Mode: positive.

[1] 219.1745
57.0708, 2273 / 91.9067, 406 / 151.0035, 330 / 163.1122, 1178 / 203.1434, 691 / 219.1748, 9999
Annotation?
C15H23O+; most likely C15H22O as [M+H]+. No structure assigned. A better scan would help confirm this. Confidence 0.88. Elutes at 391 s.
Ranked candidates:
- 3,5-Di-tert-butylbenzaldehyde, CC(C)(C)c1cc(C=O)cc(C(C)(C)C)c1 as [M+H]+ (0.31)
- 3,5-Di-tert-butyl-4-hydroxybenzyl alcohol, CC(C)(C)c1cc(CO)cc(C(C)(C)C)c1O as [M+H-H2O]+ (0.07)
- none of these (0.62)
Annotated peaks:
- 219.1748: precursor
- 203.1434: C14H19O+ loss of CH4
- 163.1122: C11H15O+ loss of C4H8
- 57.0708: C4H9+

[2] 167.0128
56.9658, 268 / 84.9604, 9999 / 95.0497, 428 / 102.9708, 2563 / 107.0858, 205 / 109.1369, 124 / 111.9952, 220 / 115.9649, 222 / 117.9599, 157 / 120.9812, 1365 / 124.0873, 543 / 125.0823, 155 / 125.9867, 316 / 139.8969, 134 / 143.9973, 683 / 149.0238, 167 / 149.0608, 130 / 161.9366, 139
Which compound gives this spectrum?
Likely inorganic or metal-containing ion. Confidence 0.80. Elutes at 376 s.

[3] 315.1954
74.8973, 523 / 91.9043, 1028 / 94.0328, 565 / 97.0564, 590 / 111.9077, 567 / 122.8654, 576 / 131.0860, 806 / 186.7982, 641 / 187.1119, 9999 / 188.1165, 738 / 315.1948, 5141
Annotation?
[M+H]+ of C20H26O3; a weak lead is CC(C)c1ccc2c(c1)C(=O)CC1C(C)(C(=O)O)CCCC21C or something close to it. Confidence 0.59. Elutes at 361 s.
Ranked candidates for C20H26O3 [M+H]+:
- CC(C)c1ccc2c(c1)C(=O)CC1C(C)(C(=O)O)CCCC21C (0.44)
- none of these (0.56)
Annotated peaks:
- 315.1948: precursor
- 187.1119: C13H15O+
- 131.0860: C10H11+

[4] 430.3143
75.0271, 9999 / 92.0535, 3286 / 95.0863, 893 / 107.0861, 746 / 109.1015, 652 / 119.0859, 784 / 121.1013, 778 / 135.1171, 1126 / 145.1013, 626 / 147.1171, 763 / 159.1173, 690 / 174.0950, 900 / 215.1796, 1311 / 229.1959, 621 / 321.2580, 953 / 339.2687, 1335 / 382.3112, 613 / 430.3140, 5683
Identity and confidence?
C27H44NOS+; most likely C27H47NO3S as [M+H-2H2O]+. No structure assigned. Confidence 0.79. Elutes at 357 s.
Ranked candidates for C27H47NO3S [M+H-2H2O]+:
- CSCCNC(=O)CCC(C)C1CCC2C3C(O)CC4CC(O)CCC4(C)C3CCC12C (0.24)
- CSCCNC(=O)CCC(C)C1CCC2C3CC(O)C4CC(O)CCC4(C)C3CCC12C (in silico) (0.11)
- CSCCNC(=O)CCC(C)C1CCC2C3CCC4CC(O)CCC4(C)C3CC(O)C12C (0.04)
- none of these (0.61)
Annotated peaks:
- 430.3140: precursor
- 382.3112: C26H40NO+ loss of CH4S
- 339.2687: C24H35O+ loss of C3H9NS
- 321.2580: C24H33+
- 229.1959: C17H25+
- 215.1796: C16H23+
- 174.0950: C8H16NOS+
- 159.1173: C12H15+
- 147.1171: C11H15+
- 145.1013: C11H13+
- 135.1171: C10H15+
- 121.1013: C9H13+
- 119.0859: C9H11+
- 109.1015: C8H13+
- 107.0861: C8H11+
- 95.0863: C7H11+
- 92.0535: C3H10NS+
- 75.0271: C3H7S+

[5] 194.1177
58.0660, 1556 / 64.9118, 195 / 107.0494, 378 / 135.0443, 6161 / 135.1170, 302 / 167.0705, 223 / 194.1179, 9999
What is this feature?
[M]+ of C11H16NO2; best candidate, uncertain: (4-carboxyphenyl)methyl-trimethylazanium, C[N+](C)(C)Cc1ccc(C(=O)O)cc1. Confidence 0.58. Elutes at 384 s.
Ranked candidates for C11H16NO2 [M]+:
- (4-carboxyphenyl)methyl-trimethylazanium, C[N+](C)(C)Cc1ccc(C(=O)O)cc1 (0.58)
- (3-carboxyphenyl)methyl-trimethylazanium, C[N+](C)(C)Cc1cccc(C(=O)O)c1 (0.06)
- none of these (0.36)
Annotated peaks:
- 194.1179: precursor
- 135.1170: C10H15+ loss of CHNO2
- 135.0443: C8H7O2+ loss of C3H9N
- 107.0494: C7H7O+ loss of C4H9NO
- 58.0660: C3H8N+

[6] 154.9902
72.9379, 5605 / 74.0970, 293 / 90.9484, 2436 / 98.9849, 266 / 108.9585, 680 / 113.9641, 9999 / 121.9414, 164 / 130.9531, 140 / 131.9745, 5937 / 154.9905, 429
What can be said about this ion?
Likely inorganic or metal-containing ion. Confidence 0.80. Elutes at 375 s.

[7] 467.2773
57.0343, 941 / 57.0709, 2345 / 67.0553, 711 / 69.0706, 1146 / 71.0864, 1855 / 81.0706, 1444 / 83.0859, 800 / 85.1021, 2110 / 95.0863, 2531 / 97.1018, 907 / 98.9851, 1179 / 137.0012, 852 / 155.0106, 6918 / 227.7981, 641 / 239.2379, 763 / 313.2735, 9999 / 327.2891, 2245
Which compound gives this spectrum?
Ion formula probably C22H44O8P+. Confidence 0.68. Elutes at 382 s.
Annotated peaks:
- 327.2891: C20H39O3+
- 313.2735: C19H37O3+
- 239.2379: C16H31O+
- 155.0106: C3H8O5P+
- 98.9851: H4O4P+
- 97.1018: C7H13+
- 95.0863: C7H11+
- 85.1021: C6H13+
- 83.0859: C6H11+
- 81.0706: C6H9+
- 71.0864: C5H11+
- 69.0706: C5H9+
- 67.0553: C5H7+
- 57.0709: C4H9+
- 57.0343: C3H5O+

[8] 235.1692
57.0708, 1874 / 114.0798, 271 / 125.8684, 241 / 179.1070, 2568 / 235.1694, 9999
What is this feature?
C15H23O2+; most likely C15H22O2 as [M+H]+. No structure assigned. Confidence 0.87. Elutes at 376 s.
Ranked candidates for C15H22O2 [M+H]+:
- 3,5-Ditert-butyl-4-hydroxybenzaldehyde, CC(C)(C)c1cc(C=O)cc(C(C)(C)C)c1O (0.37)
- 3,5-Di-tert-butylsalicylaldehyde, CC(C)(C)c1cc(C=O)c(O)c(C(C)(C)C)c1 (0.08)
- 1-(4-butoxyphenyl)pentan-1-one, CCCCOc1ccc(C(=O)CCCC)cc1 (0.05)
- none of these (0.50)
Annotated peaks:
- 235.1694: precursor
- 179.1070: C11H15O2+ loss of C4H8
- 57.0708: C4H9+

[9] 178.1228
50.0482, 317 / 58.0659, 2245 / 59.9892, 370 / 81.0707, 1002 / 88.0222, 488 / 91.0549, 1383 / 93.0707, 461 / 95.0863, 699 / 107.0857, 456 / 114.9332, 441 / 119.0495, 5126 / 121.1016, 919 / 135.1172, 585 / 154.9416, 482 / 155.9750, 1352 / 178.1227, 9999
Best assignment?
C11H16NO+; most likely C11H16NO as [M]+. No structure assigned. Confidence 0.85. Elutes at 400 s.
Ranked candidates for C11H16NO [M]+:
- (2-formylphenyl)methyl-trimethylazanium, C[N+](C)(C)Cc1ccccc1C=O (0.35)
- trimethyl(phenacyl)azanium, C[N+](C)(C)CC(=O)c1ccccc1 (0.14)
- (3-formylphenyl)methyl-trimethylazanium, C[N+](C)(C)Cc1cccc(C=O)c1 (0.12)
- (4-formylphenyl)methyl-trimethylazanium, C[N+](C)(C)Cc1ccc(C=O)cc1 (0.10)
- none of these (0.29)
Annotated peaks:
- 178.1227: precursor
- 135.1172: C10H15+ loss of HNCO
- 121.1016: C9H13+ loss of C2H3NO
- 119.0495: C8H7O+ loss of C3H9N
- 107.0857: C8H11+ loss of C3H5NO
- 95.0863: C7H11+ loss of C4H5NO
- 93.0707: C7H9+ loss of C4H7NO
- 91.0549: C7H7+ loss of C4H9NO
- 81.0707: C6H9+ loss of C5H7NO
- 58.0659: C3H8N+

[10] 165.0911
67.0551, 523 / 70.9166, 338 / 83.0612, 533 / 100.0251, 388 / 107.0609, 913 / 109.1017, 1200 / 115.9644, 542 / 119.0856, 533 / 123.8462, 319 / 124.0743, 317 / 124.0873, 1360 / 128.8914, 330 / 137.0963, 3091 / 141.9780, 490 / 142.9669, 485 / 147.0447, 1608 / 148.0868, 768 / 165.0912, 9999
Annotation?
Ion formula C10H13O2+; adduct and structure open. Elutes at 354 s.

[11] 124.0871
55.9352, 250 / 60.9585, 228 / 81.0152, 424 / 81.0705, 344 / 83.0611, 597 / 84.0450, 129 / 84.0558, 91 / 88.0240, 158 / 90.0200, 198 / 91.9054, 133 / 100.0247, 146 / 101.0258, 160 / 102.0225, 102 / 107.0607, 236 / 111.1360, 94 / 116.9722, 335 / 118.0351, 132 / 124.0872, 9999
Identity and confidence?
Ion formula C6H10N3+; adduct and structure open. Elutes at 362 s.

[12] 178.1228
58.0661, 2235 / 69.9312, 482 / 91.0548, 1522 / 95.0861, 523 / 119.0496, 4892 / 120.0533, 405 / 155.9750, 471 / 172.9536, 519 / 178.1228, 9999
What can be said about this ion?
C11H16NO+; most likely C11H16NO as [M]+. No structure assigned. A better scan would help confirm this. Confidence 0.81. Elutes at 369 s.
Ranked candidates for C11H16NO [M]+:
- (2-formylphenyl)methyl-trimethylazanium, C[N+](C)(C)Cc1ccccc1C=O (0.31)
- trimethyl(phenacyl)azanium, C[N+](C)(C)CC(=O)c1ccccc1 (0.12)
- (3-formylphenyl)methyl-trimethylazanium, C[N+](C)(C)Cc1cccc(C=O)c1 (0.11)
- (4-formylphenyl)methyl-trimethylazanium, C[N+](C)(C)Cc1ccc(C=O)cc1 (0.09)
- none of these (0.37)
Annotated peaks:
- 178.1228: precursor
- 119.0496: C8H7O+ loss of C3H9N
- 95.0861: C7H11+ loss of C4H5NO
- 91.0548: C7H7+ loss of C4H9NO
- 58.0661: C3H8N+

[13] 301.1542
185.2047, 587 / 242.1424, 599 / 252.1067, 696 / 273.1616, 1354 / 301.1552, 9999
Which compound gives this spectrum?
C17H21N2O3+; most likely C17H20N2O3 as [M+H]+. No structure assigned. Elutes at 394 s.

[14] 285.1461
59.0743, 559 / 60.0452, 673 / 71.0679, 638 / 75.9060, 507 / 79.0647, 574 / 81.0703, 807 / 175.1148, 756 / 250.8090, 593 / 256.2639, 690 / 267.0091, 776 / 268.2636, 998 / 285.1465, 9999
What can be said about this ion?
Ion formula probably C16H22NaO3+. A better scan would help confirm this. Elutes at 350 s.

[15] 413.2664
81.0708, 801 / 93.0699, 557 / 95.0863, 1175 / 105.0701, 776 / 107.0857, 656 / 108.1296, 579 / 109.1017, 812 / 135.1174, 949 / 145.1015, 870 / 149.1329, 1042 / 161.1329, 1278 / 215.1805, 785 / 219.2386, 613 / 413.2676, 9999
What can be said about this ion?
C24H38NaO4+; most likely C24H38O4 as [M+Na]+. No structure assigned. Confidence 0.82. Elutes at 388 s.
Annotated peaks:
- 413.2676: precursor
- 215.1805: C16H23+
- 161.1329: C12H17+
- 149.1329: C11H17+
- 145.1015: C11H13+
- 135.1174: C10H15+
- 109.1017: C8H13+
- 107.0857: C8H11+
- 105.0701: C8H9+
- 95.0863: C7H11+
- 93.0699: C7H9+
- 81.0708: C6H9+

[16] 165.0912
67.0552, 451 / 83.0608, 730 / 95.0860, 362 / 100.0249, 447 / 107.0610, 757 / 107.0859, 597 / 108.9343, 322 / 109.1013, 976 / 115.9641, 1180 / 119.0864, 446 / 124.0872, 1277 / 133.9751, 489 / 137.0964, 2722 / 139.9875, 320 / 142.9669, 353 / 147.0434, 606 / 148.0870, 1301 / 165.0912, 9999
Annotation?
C10H13O2+; most likely C10H12O2 as [M+H]+. No structure assigned. Elutes at 385 s.

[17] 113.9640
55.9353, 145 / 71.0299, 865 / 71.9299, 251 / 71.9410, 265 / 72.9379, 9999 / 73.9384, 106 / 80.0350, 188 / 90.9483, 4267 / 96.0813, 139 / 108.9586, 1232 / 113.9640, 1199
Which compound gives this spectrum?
Reads as iron adduct ion (FeC2H4NO+). Confidence 0.97. Elutes at 376 s.

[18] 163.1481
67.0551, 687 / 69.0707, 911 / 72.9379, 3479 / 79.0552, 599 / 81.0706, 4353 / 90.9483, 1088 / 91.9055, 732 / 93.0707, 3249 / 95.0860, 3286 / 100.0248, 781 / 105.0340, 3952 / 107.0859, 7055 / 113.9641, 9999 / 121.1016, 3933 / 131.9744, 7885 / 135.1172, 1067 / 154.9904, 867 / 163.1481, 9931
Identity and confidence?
Ion formula C12H19+; adduct and structure open. A better scan would help confirm this. Elutes at 396 s.

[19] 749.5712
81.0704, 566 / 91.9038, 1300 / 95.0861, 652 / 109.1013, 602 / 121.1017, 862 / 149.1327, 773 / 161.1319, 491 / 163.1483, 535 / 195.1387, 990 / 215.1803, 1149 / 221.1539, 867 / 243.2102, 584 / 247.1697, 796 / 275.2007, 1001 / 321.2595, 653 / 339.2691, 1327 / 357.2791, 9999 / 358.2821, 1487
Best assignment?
Ion formula probably C48H77O6+. Confidence 0.88. Elutes at 346 s.
Annotated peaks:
- 357.2791: C24H37O2+
- 339.2691: C24H35O+
- 275.2007: C18H27O2+
- 247.1697: C16H23O2+
- 221.1539: C14H21O2+
- 215.1803: C16H23+
- 195.1387: C12H19O2+
- 163.1483: C12H19+
- 161.1319: C12H17+
- 149.1327: C11H17+
- 121.1017: C9H13+
- 109.1013: C8H13+
- 95.0861: C7H11+
- 81.0704: C6H9+

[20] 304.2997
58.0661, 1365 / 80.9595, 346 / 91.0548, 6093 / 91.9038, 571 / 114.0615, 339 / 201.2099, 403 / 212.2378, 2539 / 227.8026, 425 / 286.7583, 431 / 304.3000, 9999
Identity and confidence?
Ion formula C21H38N+; adduct and structure open. Likely class: Benzene and substituted derivatives. A better scan would help confirm this. Confidence 0.98. Elutes at 371 s.
Annotated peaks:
- 304.3000: precursor
- 212.2378: C14H30N+ loss of C7H8
- 91.0548: C7H7+
- 58.0661: C3H8N+

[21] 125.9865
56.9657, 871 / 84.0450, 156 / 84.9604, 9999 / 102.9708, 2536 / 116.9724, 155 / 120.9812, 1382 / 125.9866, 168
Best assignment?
Reads as calcium adduct ion (CaC3H4NO2+). Confidence 0.65. Elutes at 370 s.

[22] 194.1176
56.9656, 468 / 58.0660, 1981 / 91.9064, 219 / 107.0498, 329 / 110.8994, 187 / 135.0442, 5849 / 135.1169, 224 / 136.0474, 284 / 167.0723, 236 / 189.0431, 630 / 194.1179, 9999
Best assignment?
[M]+ of C11H16NO2; best candidate, uncertain: (4-carboxyphenyl)methyl-trimethylazanium, C[N+](C)(C)Cc1ccc(C(=O)O)cc1. Confidence 0.56. Elutes at 354 s.
Ranked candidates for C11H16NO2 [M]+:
- (4-carboxyphenyl)methyl-trimethylazanium, C[N+](C)(C)Cc1ccc(C(=O)O)cc1 (0.56)
- (3-carboxyphenyl)methyl-trimethylazanium, C[N+](C)(C)Cc1cccc(C(=O)O)c1 (0.06)
- none of these (0.38)
Annotated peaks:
- 194.1179: precursor
- 135.0442: C8H7O2+ loss of C3H9N
- 107.0498: C7H7O+ loss of C4H9NO
- 58.0660: C3H8N+

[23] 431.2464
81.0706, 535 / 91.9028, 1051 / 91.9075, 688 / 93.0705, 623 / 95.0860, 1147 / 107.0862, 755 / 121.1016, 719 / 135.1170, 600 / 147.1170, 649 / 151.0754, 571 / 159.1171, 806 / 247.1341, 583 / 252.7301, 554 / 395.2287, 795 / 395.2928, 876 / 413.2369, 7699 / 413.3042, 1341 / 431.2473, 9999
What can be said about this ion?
Neutral losses: H2O to 413.2369. Ranked ion formulas (unconfirmed): C22H39O6S+ (score 0.70, explains 59%); C25H36ClN2O2+ (score 0.23, explains 59%). If right, neutral C22H38O6S, [M+H]+. Assuming C22H39O6S+: peaks explained: 413.2369 C22H37O5S+, 159.1171 C12H15+, 151.0754 C9H11O2+, 147.1170 C11H15+, 135.1170 C10H15+, 121.1016 C9H13+, 107.0862 C8H11+, 95.0860 C7H11+, 93.0705 C7H9+, 81.0706 C6H9+. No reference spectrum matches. Elutes at 348 s.

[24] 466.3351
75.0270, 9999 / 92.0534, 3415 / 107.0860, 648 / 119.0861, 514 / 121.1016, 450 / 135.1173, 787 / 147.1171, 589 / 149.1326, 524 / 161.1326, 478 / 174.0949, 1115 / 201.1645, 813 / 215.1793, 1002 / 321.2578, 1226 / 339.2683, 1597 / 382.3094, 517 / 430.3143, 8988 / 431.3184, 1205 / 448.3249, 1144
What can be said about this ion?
C27H48NO3S+; most likely C27H47NO3S as [M+H]+. No structure assigned. Likely class: Steroids and steroid derivatives. Confidence 0.83. Elutes at 356 s.
Ranked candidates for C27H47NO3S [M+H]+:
- CSCCNC(=O)CCC(C)C1CCC2C3CCC4CC(O)CCC4(C)C3CC(O)C12C (0.16)
- CSCCNC(=O)CCC(C)C1CCC2C3C(O)CC4CC(O)CCC4(C)C3CCC12C (0.11)
- CSCCNC(=O)CCC(C)C1CCC2C3CC(O)C4CC(O)CCC4(C)C3CCC12C (in silico) (0.03)
- none of these (0.70)
Annotated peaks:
- 448.3249: C27H46NO2S+ loss of H2O
- 430.3143: C27H44NOS+ loss of 2 H2O
- 339.2683: C24H35O+
- 321.2578: C24H33+
- 215.1793: C16H23+
- 201.1645: C15H21+
- 174.0949: C8H16NOS+
- 161.1326: C12H17+
- 149.1326: C11H17+
- 147.1171: C11H15+
- 135.1173: C10H15+
- 121.1016: C9H13+
- 119.0861: C9H11+
- 107.0860: C8H11+
- 92.0534: C3H10NS+
- 75.0270: C3H7S+

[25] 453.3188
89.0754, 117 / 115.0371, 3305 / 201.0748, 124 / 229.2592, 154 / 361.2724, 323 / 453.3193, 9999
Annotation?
Ion formula probably C24H46NaO6+. Confidence 0.52. Elutes at 393 s.
Ranked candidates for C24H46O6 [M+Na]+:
- Sorbitan stearate, CCCCCCCCCCCCCCCCCC(=O)OCC(O)C1OCC(O)C1O (0.34)
- none of these (0.66)
Annotated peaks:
- 453.3193: precursor
- 361.2724: C21H38NaO3+ loss of C3H8O3
- 115.0371: C3H8NaO3+

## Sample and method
Source: Rattus norvegicus
Acquired on: Q Exactive
Study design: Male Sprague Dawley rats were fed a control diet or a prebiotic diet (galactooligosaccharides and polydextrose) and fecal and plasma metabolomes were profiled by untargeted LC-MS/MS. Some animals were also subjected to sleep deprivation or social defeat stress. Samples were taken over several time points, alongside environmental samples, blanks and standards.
This injection: time: time point 4; sleep: sleep deprivation; material: feces; extract: methanol-water methanol-water (1:1); latitude and longitude as deposited: 42.06 N, 87.67 W; method: C18 reverse phase, positive mode, Q Exactive; treatment: prebiotic diet (GOS and polydextrose); strain: Sprague Dawley
Title: ONR Primary - Stool and Plasma
